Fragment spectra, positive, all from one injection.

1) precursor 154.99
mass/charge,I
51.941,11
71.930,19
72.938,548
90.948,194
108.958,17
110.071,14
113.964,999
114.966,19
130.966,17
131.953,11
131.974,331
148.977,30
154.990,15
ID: Reads as inorganic or metal-containing ion. RT 183 s.

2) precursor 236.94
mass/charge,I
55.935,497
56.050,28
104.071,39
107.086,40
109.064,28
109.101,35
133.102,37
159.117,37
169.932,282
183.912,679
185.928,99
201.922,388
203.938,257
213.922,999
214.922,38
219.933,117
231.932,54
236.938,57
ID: Reads as inorganic or metal-containing ion. RT 184 s.

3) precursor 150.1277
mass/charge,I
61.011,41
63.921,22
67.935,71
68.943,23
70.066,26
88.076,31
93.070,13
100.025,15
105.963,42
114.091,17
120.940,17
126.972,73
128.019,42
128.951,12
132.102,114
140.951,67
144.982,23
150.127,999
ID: Low-mass fragments fit 93.070 C7H9+, 70.066 C4H8N+. Often a marker: 70.066 (proline immonium); isomers are possible. Formula: undetermined. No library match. RT 184 s.

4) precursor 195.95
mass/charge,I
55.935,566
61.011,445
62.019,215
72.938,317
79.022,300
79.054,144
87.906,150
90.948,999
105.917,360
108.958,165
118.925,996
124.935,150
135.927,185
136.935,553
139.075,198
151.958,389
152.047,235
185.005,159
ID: Reads as inorganic or metal-containing ion. RT 187 s.

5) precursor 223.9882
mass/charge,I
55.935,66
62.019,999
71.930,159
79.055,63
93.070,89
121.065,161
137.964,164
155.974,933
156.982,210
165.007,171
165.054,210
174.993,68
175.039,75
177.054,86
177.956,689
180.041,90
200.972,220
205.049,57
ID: Reads as inorganic or metal-containing ion. RT 188 s.

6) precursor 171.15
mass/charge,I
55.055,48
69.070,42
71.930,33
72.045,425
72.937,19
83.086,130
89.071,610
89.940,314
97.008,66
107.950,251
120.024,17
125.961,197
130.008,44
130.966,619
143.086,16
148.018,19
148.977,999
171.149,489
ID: Low-mass fragments fit 89.071 C3H9N2O+, 83.086 C6H11+, 72.045 C3H6NO+. Formula: undetermined. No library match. RT 189 s.

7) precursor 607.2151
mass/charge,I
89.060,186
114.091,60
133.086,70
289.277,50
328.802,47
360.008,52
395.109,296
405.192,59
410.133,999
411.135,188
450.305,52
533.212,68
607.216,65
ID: Low-mass fragments fit 133.086 C6H13O3+, 114.091 C6H12NO+, 89.060 C4H9O2+. Often a marker: 89.060 (polyethylene glycol unit); isomers are possible. Formula: undetermined. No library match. RT 191 s.

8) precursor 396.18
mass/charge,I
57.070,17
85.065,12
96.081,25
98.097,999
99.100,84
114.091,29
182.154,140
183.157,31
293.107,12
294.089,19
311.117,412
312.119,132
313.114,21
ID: Low-mass fragments fit 98.097 C6H12N+. Formula: undetermined. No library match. RT 192 s.

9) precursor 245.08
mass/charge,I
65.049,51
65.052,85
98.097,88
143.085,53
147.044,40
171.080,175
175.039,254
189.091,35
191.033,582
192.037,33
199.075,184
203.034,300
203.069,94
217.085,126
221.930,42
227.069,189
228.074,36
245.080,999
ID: Low-mass fragments fit 98.097 C6H12N+. Formula: undetermined. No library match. RT 193 s.

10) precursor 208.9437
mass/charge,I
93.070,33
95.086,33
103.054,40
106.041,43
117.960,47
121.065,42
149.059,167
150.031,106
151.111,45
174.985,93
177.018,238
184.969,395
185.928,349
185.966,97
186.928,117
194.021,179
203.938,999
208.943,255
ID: Reads as inorganic or metal-containing ion. RT 193 s.

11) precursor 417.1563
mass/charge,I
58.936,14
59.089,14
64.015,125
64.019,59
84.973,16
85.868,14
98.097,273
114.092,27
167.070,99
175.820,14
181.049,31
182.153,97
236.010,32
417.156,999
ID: Low-mass fragments fit 167.070 C9H11O3+, 114.092 C6H12NO+, 98.097 C6H12N+. Formula: undetermined. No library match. RT 193 s.

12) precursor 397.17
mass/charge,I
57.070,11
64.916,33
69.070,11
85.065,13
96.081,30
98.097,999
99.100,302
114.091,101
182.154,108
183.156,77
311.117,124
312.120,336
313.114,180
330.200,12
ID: Low-mass fragments fit 114.091 C6H12NO+, 98.097 C6H12N+. Formula: undetermined. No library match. RT 193 s.

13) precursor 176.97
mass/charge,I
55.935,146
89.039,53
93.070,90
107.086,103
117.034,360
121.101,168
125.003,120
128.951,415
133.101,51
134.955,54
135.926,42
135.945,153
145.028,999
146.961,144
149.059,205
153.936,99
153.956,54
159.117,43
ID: Reads as inorganic or metal-containing ion. A better scan would help confirm this. RT 194 s.

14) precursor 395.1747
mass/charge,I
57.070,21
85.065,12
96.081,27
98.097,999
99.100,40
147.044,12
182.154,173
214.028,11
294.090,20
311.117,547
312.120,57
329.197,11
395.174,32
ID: Low-mass fragments fit 98.097 C6H12N+. Formula: undetermined. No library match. RT 195 s.

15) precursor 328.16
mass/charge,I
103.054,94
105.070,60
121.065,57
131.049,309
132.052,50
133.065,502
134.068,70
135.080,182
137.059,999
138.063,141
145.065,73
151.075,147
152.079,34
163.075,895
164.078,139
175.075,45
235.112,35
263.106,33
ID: Low-mass fragments fit 121.065 C8H9O+, 105.070 C8H9+, 103.054 C8H7+. Formula: undetermined. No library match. RT 196 s.

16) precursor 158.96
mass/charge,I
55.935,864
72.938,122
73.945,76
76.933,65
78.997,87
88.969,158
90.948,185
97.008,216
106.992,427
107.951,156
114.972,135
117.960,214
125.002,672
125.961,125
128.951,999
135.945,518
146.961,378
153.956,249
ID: Reads as inorganic or metal-containing ion. RT 197 s.

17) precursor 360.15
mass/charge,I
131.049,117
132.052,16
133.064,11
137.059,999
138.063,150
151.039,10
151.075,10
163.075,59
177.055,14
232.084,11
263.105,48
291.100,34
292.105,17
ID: Low-mass fragments fit 131.049 C9H7O+. Formula: undetermined. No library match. RT 197 s.

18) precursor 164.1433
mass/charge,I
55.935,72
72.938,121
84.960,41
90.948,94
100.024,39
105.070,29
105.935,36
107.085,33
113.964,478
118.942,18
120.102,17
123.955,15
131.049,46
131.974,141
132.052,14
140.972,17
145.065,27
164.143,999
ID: Low-mass fragments fit 107.085 C8H11+, 105.070 C8H9+. Formula: undetermined. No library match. RT 198 s.

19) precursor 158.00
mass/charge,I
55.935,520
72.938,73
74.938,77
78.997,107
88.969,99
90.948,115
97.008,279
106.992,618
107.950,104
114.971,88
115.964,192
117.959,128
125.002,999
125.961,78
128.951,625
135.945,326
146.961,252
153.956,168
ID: Reads as inorganic or metal-containing ion. RT 198 s.

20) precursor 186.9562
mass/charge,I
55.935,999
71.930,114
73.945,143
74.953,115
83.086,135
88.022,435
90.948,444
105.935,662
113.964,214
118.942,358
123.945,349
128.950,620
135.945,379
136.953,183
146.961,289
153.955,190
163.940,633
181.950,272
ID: Reads as inorganic or metal-containing ion. RT 198 s.

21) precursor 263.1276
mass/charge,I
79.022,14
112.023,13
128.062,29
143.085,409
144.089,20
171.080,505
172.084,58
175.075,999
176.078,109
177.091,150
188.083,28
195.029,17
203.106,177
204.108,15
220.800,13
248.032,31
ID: Low-mass fragments fit 171.080 C12H11O+. Formula: undetermined. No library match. RT 198 s.

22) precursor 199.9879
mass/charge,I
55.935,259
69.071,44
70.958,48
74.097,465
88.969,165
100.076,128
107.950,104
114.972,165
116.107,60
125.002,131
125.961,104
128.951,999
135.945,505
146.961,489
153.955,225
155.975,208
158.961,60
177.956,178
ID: Probably not a sample metabolite as such: iron adduct ion, FeC5H8N2O3+. RT 198 s.

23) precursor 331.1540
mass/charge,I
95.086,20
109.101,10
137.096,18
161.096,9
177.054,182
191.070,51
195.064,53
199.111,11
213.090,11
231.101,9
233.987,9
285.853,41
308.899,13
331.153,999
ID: Low-mass fragments fit 109.101 C8H13+, 95.086 C7H11+. Formula: undetermined. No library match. RT 199 s.

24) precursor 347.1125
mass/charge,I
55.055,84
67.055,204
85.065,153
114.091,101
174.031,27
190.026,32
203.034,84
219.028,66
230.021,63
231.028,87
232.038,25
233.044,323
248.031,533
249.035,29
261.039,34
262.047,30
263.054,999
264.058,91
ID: Low-mass fragments fit 114.091 C6H12NO+, 85.065 C5H9O+, 67.055 C5H7+, 55.055 C4H7+. Formula: undetermined. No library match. RT 200 s.

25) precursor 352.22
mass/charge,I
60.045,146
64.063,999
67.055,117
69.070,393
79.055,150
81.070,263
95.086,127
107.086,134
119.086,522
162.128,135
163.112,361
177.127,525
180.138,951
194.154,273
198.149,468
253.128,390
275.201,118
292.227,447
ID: Low-mass fragments fit 119.086 C9H11+, 107.086 C8H11+, 95.086 C7H11+, 81.070 C6H9+, 67.055 C5H7+. Formula: undetermined. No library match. RT 201 s.

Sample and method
Source: Euphorbiaceae
Acquired on: Q-Exactive Plus
Study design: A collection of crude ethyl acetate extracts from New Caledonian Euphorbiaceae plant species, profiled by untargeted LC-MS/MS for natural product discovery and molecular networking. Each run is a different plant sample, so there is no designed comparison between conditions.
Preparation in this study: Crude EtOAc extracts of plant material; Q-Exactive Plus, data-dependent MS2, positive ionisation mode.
This injection: extract: ethyl acetate; material: plant crude extract; method: Q-Exactive Plus, ddMS2, positive mode; setting: New Caledonia
Project: New Caledonian Euphorbiaceae part1
